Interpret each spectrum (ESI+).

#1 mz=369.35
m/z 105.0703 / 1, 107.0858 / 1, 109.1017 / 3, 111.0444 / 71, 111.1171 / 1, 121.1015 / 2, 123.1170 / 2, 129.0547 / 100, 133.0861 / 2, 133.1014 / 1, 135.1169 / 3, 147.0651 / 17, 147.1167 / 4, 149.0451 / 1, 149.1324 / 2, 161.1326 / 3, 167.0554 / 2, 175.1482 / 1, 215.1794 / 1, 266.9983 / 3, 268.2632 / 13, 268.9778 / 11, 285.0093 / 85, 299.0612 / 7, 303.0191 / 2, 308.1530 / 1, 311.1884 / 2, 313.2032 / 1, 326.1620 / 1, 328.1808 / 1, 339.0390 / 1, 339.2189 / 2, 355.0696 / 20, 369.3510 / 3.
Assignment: Likely siloxane background ion. Estimated probability 0.95. tR 51.1 min.

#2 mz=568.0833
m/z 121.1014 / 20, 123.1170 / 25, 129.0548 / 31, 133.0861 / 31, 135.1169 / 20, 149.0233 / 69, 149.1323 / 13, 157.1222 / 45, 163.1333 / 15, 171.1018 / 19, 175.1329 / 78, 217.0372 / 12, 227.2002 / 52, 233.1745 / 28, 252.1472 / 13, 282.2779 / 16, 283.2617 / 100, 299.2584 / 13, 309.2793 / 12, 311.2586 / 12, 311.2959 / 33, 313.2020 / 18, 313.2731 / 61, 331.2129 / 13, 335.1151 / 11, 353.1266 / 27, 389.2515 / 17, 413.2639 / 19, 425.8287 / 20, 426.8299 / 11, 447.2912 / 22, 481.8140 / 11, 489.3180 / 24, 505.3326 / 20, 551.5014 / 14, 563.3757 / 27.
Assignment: Low-mass fragments fit 163.1333 C8H19O3+, 135.1169 C10H15+, 133.0861 C6H13O3+, 129.0548 C6H9O3+, 123.1170 C9H15+, 121.1014 C9H13+. Often a marker: 133.0861 (polyethylene glycol unit); isomers are possible. No confident formula. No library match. tR 51.1 min.

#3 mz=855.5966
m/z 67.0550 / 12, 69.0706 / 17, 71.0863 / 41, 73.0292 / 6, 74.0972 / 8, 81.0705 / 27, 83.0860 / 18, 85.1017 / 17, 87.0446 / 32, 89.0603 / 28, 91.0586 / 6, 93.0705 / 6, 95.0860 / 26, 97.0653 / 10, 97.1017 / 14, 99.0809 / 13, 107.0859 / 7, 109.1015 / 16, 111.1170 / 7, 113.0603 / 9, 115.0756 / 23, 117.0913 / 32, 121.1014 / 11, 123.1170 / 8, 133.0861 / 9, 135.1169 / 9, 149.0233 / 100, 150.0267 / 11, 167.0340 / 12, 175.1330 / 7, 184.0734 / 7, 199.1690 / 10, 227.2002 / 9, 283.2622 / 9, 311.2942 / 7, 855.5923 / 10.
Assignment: Low-mass fragments fit 135.1169 C10H15+, 133.0861 C6H13O3+, 123.1170 C9H15+, 121.1014 C9H13+, 117.0913 C6H13O2+, 115.0756 C6H11O2+, 113.0603 C6H9O2+, 111.1170 C8H15+, 109.1015 C8H13+, 107.0859 C8H11+, 99.0809 C6H11O+, 97.1017 C7H13+, 97.0653 C6H9O+, 95.0860 C7H11+, 93.0705 C7H9+, 89.0603 C4H9O2+, 87.0446 C4H7O2+, 85.1017 C6H13+, 83.0860 C6H11+, 81.0705 C6H9+, 74.0972 C4H12N+, 73.0292 C3H5O2+, 71.0863 C5H11+, 69.0706 C5H9+, 67.0550 C5H7+. Often a marker: 89.0603 (polyethylene glycol unit); isomers are possible. No confident formula. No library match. tR 51.1 min.

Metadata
Source: Theonella swinhoei
Acquired on: Q Exactive
Preparation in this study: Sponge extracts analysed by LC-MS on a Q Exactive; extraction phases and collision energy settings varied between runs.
Title: Theonella swinhoei (white chemotype)
Accession: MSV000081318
